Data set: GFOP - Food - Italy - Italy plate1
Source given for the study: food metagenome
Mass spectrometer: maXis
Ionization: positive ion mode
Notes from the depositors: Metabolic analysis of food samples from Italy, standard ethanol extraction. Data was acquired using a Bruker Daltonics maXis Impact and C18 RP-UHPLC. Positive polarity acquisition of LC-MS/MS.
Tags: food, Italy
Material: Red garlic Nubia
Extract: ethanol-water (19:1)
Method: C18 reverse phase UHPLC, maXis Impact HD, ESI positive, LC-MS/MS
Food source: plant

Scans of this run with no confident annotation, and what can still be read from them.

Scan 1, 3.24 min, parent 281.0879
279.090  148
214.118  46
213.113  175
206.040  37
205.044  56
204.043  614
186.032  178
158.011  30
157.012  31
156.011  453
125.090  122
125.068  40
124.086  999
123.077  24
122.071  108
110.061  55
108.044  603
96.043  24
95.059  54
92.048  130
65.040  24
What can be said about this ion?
Low-mass fragments fit 124.086 C6H10N3+, 108.044 C6H6NO+, 95.059 C5H7N2+, 92.048 C6H6N+. No formula scored well. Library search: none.

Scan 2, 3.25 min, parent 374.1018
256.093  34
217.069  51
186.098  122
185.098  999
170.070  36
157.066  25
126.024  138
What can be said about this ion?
Candidate ion formulas, none certain: C14H20N3O7S+ (score 0.10, explains 100%). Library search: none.

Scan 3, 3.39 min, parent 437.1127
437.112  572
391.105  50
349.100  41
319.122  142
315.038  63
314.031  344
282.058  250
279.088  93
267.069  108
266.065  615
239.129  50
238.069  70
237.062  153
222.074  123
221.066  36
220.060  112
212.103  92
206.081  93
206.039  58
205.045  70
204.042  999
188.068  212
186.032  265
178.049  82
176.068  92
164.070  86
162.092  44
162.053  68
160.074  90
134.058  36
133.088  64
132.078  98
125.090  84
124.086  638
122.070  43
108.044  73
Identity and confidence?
Low-mass fragments fit 124.086 C6H10N3+, 108.044 C6H6NO+. Candidate ion formulas, none certain: C21H22N2NaO5S+ (score 0.34, explains 93%). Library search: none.

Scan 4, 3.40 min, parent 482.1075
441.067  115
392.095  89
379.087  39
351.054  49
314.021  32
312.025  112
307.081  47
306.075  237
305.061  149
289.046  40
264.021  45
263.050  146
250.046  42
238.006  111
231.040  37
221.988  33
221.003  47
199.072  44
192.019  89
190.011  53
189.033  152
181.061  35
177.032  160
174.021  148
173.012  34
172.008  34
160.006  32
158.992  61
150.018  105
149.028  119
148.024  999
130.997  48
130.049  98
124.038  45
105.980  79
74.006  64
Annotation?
Precursor loses C6H8O6 to 306.075. Low-mass fragments fit 130.049 C5H8NO3+. Candidate ion formulas, none certain: C16H24N3O12S+ (score 0.11, explains 96%). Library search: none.

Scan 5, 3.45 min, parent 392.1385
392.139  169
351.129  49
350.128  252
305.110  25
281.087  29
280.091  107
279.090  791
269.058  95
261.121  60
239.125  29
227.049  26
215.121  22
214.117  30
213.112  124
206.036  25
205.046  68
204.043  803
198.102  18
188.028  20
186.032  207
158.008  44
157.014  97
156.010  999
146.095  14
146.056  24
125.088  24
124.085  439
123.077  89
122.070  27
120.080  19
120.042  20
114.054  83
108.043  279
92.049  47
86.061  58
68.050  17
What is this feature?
Precursor loses C2H2O to 350.128. Low-mass fragments fit 124.085 C6H10N3+, 114.054 C5H8NO2+, 86.061 C4H8NO+. Candidate ion formulas, none certain: C17H22N5O4S+ (score 0.13, explains 90%). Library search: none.

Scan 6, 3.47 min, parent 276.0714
204.045  20
202.052  29
189.026  25
187.060  20
186.057  259 [C8H12NO2S+ (loss of C3H6OS)]
184.041  26
172.042  288 [C7H10NO2S+]
169.050  33
168.047  322 [C8H10NOS+]
158.062  49 [C7H12NOS+]
153.078  20
152.070  76 [C8H10NO2+]
142.066  99
141.056  88
140.052  999 [C7H10NS+]
138.054  57 [C7H8NO2+]
134.058  33
127.040  26
126.036  373 [C6H8NS+]
124.084  39
114.054  288 [C5H8NO2+]
113.042  45 [C6H9S+]
109.087  28
108.080  80 [C7H10N+]
108.044  25
107.072  123 [C7H9N+•]
106.064  78 [C7H8N+]
100.021  81 [C4H6NS+]
99.026  315 [C5H7S+]
98.006  35
97.011  21
94.064  97 [C6H8N+]
93.056  22
86.006  20
85.011  62 [C4H5S+]
68.050  48 [C4H6N+]
Identity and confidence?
C11H18NO3S2+; most likely C11H17NO3S2 as [M+H]+. No structure assigned. Class: Carboxylic acids and derivatives. Estimated probability 0.85.

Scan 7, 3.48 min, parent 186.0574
186.060  24
168.045  83
142.048  51
141.058  165
140.052  999 [C7H10NS+ (loss of CH2O2)]
138.053  61
126.037  68 [C6H8NS+ (loss of C2H4O2)]
125.028  31
114.039  28
109.086  39
108.081  65 [C7H10N+ (loss of CH2O2S)]
107.073  76
106.064  116 [C7H8N+ (loss of CH4O2S)]
100.023  59
99.025  226 [C5H7S+ (loss of C3H5NO2)]
98.005  69 [C4H4NS+ (loss of C4H8O2)]
97.011  56 [C5H5S+ (loss of C3H7NO2)]
94.066  27
85.012  29
73.009  28
65.040  24
58.996  51
Identity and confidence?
C8H12NO2S+; most likely C8H11NO2S as [M+H]+. No structure assigned. Estimated probability 0.79.

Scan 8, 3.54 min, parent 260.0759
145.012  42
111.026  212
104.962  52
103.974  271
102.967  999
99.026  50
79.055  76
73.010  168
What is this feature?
Candidate ion formulas, none certain: C11H18NO2S2+ (score 0.31, explains 79%). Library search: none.

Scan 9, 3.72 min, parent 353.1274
353.128  97 [precursor]
335.116  67 [C15H19N4O3S+ (loss of H2O)]
291.089  56 [C13H15N4O2S+ (loss of C2H6O2)]
231.050  24
230.047  153 [C9H12NO4S+]
228.132  51
227.128  295 [C13H15N4+]
225.112  49
205.046  28
204.042  350
200.117  35
198.075  22
186.032  95 [C6H8N3O2S+]
182.081  195 [C9H12NO3+]
180.064  57
168.102  34
167.092  72 [C7H11N4O+]
166.083  72
165.073  77
164.070  999 [C9H10NO2+]
150.091  29
149.082  34
136.038  142 [C7H6NO2+]
134.058  40
124.086  318 [C6H10N3+]
124.038  55 [C6H6NO2+]
122.062  92 [C4H12NOS+]
120.080  48 [C8H10N+]
120.044  152 [C7H6NO+]
119.048  58 [C8H7O+]
108.045  63
106.064  143 [C7H8N+]
104.049  30
96.044  26
93.058  30
93.033  28
Which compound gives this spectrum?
Ion formula probably C15H21N4O4S+. This ion alone may not settle the call. Estimated probability 0.80.

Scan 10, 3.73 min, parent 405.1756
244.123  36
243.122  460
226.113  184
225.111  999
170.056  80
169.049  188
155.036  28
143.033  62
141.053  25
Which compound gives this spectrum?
Precursor loses C6H10O5 to 243.122, C6H12O6 to 225.111. No formula scored well. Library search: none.

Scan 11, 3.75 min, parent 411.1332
411.133  76 [precursor]
395.116  55
394.125  68
393.122  379 [C17H21N4O5S+ (loss of H2O)]
349.128  60
327.085  115 [C13H17N3O5S+•]
305.105  433
288.053  103 [C11H14NO6S+]
279.092  76
270.042  156 [C11H12NO5S+]
267.159  52
256.080  259 [C11H14NO6+]
241.144  115 [C14H17N4+]
241.087  54
240.085  327 [C11H14NO5+]
239.127  98
238.072  145
226.108  55
223.076  98
222.075  855 [C11H12NO4+]
210.075  69 [C10H12NO4+]
208.096  103 [C11H14NO3+]
205.045  77
204.043  999
186.032  199
178.084  169
156.010  116 [C6H6NO2S+]
151.061  263 [C6H7N4O+]
150.054  56 [C8H8NO2+]
136.077  118
134.058  197
124.086  547 [C6H10N3+]
124.039  60 [C6H6NO2+]
120.080  377 [C8H10N+]
118.063  66
108.044  120 [C6H6NO+]
Annotation?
Ion formula probably C17H23N4O6S+. This ion alone may not settle the call. Estimated probability 0.85.

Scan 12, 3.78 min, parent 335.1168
335.117  115 [precursor]
291.090  22
227.128  56 [C13H15N4+]
226.114  12
225.112  82 [C13H13N4+]
213.038  13
212.105  21
212.036  156 [C9H10NO3S+]
206.038  19
205.045  37
204.043  470
186.032  142
165.073  88
164.070  999 [C9H10NO2+]
150.090  23
149.081  23
148.074  56 [C9H10NO+]
136.038  76 [C7H6NO2+]
134.059  19
125.087  35
124.086  501 [C6H10N3+]
124.039  19
122.070  56 [C6H8N3+]
121.046  17
120.080  44 [C8H10N+]
120.044  196 [C7H6NO+]
119.071  20
119.049  99 [C8H7O+]
118.064  20
108.044  86 [C6H6NO+]
106.065  120 [C7H8N+]
104.049  23
96.045  24
95.060  19
93.057  38
92.049  12
What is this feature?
C15H19N4O3S+; most likely C15H18N4O3S as [M+H]+. No structure assigned. Class: Benzene and substituted derivatives. Estimated probability 0.88.

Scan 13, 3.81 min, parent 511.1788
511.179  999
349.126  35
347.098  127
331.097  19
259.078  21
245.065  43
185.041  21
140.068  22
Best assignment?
C22H32NaO12+; most likely C22H32O12 as [M+Na]+. No structure assigned.

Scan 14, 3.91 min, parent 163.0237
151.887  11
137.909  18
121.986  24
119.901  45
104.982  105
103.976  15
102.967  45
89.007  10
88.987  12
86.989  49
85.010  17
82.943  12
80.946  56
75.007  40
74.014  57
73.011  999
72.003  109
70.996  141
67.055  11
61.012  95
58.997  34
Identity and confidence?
Candidate ion formulas, none certain: C6H11OS2+ (score 0.47, explains 59%). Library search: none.

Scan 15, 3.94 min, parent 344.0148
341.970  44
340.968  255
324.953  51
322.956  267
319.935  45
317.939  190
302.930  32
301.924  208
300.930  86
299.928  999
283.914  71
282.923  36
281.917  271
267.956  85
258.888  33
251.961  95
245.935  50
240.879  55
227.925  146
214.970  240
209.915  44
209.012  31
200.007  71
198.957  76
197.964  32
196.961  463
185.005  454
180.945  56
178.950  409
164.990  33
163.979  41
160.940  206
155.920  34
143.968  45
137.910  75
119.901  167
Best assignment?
Reads as inorganic or metal-containing ion. Estimated probability 0.80.
